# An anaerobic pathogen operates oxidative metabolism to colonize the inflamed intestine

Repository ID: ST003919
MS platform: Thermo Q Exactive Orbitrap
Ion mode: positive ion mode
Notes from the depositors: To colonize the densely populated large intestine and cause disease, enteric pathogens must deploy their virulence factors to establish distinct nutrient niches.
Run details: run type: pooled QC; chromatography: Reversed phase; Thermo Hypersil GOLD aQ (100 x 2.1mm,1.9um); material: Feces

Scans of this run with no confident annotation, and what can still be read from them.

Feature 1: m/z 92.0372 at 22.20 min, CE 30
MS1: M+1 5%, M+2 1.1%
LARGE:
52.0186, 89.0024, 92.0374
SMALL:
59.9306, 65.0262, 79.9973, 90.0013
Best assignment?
Precursor loses HCN to 65.0262. Fragments with one fitting formula: 52.0186 C3H2N+.

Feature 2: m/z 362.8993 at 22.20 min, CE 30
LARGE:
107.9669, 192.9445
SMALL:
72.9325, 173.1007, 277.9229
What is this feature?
Reads as salt cluster ion (N4O12Na5+).

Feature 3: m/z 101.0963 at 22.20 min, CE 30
LARGE:
55.0546 [C4H7+], 56.9652, 59.0495 [C3H7O+], 59.0610, 59.9306, 72.0809, 79.0183, 83.0863 [C6H11+], 101.0964 [C6H13O+ precursor]
SMALL:
59.0524, 60.0448, 76.0705
What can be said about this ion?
C6H13O+; most likely C6H12O as [M+H]+. No structure assigned. The spectrum may be mixed.
Ranked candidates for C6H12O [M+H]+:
- 0.34 Methyl isobutyl ketone, CC(=O)CC(C)C
- 0.03 3-Hexen-1-ol, CCC=CCCO
- 0.03 Ethyl isopropyl ketone, CCC(=O)C(C)C
- 0.60 not listed

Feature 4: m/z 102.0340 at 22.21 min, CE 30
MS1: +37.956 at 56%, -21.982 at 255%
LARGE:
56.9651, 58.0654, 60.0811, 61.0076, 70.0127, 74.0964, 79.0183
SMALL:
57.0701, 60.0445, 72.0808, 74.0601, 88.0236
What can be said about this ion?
Unassigned.

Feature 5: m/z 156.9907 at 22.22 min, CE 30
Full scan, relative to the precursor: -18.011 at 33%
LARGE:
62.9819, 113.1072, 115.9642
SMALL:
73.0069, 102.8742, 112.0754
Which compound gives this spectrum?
Reads as inorganic or metal-containing ion.

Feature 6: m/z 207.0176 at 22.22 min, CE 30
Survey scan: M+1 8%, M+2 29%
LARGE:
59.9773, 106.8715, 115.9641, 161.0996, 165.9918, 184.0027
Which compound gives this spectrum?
Reads as inorganic or metal-containing ion. This scan alone may not settle the call.

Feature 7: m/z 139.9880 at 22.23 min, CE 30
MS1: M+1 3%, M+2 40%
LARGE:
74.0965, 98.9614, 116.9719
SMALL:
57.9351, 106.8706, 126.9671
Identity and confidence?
Reads as inorganic or metal-containing ion. This scan alone may not settle the call.

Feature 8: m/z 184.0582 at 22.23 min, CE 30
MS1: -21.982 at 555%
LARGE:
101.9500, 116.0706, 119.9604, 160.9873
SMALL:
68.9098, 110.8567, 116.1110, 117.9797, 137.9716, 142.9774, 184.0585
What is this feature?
Reads as inorganic or metal-containing ion.

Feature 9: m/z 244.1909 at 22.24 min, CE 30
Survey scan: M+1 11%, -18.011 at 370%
LARGE:
69.0700 [C5H9+], 81.0703 [C6H9+], 83.0860 [C6H11+], 90.9771, 95.0861 [C7H11+], 107.0856 [C8H11+], 107.9668, 163.1481 [C12H19+], 181.1591 [C12H21O+], 209.1537 [C13H21O2+], 226.1806 [C13H24NO2+], 244.1906 [C13H26NO3+ precursor]
SMALL:
97.1011 [C7H13+], 121.1017 [C9H13+], 133.1020 [C10H13+], 173.1337, 180.1756 [C12H22N+], 227.1648 [C13H23O3+]
Best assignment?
C13H26NO3+; most likely C13H25NO3 as [M+H]+. No structure assigned.
Ranked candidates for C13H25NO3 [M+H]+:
- 0.12 13-amino-13-oxotridecanoic acid, NC(=O)CCCCCCCCCCCC(=O)O (in silico)
- 0.88 not listed

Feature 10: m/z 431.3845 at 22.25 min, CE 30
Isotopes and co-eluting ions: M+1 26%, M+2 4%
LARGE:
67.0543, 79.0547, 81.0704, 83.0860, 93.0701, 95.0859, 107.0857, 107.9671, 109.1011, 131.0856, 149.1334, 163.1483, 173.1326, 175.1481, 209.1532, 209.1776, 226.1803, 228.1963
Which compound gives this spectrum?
Tentative formulas, best first: C24H51N2O4+ 0.77. Assuming C24H51N2O4+: fragments: 228.1963 C13H26NO2+, 226.1803 C13H24NO2+, 209.1532 C13H21O2+, 175.1481 C13H19+, 173.1326 C13H17+, 163.1483 C12H19+, 149.1334 C11H17+, 131.0856 C10H11+, 109.1011 C8H13+, 107.0857 C8H11+, 95.0859 C7H11+, 93.0701 C7H9+, 83.0860 C6H11+, 81.0704 C6H9+, 79.0547 C6H7+, 67.0543 C5H7+.

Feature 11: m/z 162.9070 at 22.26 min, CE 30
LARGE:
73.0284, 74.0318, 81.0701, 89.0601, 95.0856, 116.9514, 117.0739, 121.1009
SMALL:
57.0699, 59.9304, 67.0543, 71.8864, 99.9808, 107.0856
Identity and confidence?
Not annotated. The spectrum may be mixed.

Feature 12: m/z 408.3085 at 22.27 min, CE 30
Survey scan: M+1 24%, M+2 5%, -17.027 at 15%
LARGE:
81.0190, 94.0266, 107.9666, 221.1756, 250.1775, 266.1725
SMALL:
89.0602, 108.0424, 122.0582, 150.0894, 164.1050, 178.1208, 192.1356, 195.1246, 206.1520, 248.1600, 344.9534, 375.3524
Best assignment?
Tentative formulas, best first: C22H43NNaO4+ 0.62. Top candidate: [M+Na]+ of C22H43NO4. Assuming C22H43NNaO4+: fragment formulas: 266.1725 C13H25NNaO3+, 250.1775 C13H25NNaO2+, 221.1756 C11H25O4+, 206.1520 C11H21NNaO+, 192.1356 C10H19NNaO+, 178.1208 C9H17NNaO+, 164.1050 C8H15NNaO+, 150.0894 C7H13NNaO+, 122.0582 C5H9NNaO+, 108.0424 C4H7NNaO+, 94.0266 C3H5NNaO+, 81.0190 CH5O4+.

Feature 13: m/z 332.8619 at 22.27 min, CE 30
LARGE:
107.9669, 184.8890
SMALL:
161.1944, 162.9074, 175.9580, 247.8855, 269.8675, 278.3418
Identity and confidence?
Reads as inorganic or metal-containing ion.

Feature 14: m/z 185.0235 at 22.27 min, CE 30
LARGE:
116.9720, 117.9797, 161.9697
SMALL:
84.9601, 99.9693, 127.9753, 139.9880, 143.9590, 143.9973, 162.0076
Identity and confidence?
Reads as inorganic or metal-containing ion. This scan alone may not settle the call. The spectrum may be mixed.

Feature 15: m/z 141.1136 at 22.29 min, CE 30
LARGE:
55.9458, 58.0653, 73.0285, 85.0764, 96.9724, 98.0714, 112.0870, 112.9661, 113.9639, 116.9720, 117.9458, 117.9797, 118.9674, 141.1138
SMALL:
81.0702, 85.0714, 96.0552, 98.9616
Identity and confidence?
C6H12N4, seen as [M+H]+; assigned to Methenamine, C1N2CN3CN1CN(C2)C3. The spectrum may be mixed.
